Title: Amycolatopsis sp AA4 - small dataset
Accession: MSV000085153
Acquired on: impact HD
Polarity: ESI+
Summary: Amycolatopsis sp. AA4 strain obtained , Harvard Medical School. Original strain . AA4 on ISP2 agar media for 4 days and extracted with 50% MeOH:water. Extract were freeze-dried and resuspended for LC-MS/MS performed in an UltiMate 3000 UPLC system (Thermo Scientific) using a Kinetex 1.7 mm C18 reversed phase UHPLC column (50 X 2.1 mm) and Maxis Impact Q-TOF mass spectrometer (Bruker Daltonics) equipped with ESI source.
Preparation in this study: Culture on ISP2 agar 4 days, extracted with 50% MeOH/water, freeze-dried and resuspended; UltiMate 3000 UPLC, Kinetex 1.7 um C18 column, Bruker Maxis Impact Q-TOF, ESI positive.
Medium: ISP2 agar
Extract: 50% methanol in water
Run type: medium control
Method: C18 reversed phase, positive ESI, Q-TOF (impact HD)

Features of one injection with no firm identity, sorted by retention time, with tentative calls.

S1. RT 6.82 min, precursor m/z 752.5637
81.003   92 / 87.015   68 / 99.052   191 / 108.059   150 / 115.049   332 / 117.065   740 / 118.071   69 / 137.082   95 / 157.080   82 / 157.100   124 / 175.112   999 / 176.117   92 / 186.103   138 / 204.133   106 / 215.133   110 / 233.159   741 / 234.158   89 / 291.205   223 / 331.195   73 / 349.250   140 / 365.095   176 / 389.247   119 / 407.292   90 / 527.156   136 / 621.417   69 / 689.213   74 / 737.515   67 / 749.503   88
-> Low-mass fragments fit 117.065 C4H9N2O2+.

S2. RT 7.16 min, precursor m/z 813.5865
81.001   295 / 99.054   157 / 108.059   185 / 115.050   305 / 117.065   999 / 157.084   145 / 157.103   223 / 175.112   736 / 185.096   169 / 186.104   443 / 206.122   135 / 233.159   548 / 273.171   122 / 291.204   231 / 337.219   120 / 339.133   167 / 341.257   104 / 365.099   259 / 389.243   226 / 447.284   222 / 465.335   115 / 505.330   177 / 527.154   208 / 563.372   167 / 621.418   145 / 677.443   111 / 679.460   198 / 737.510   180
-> Low-mass fragments fit 117.065 C4H9N2O2+, 115.050 C4H7N2O2+.

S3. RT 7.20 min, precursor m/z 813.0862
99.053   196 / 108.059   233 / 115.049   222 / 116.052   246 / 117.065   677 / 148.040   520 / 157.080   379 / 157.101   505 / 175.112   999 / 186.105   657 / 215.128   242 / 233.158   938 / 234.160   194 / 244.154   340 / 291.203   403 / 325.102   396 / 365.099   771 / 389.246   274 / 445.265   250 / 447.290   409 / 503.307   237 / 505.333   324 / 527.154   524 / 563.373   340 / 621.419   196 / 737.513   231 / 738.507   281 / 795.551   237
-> Low-mass fragments fit 157.101 C12H13+.
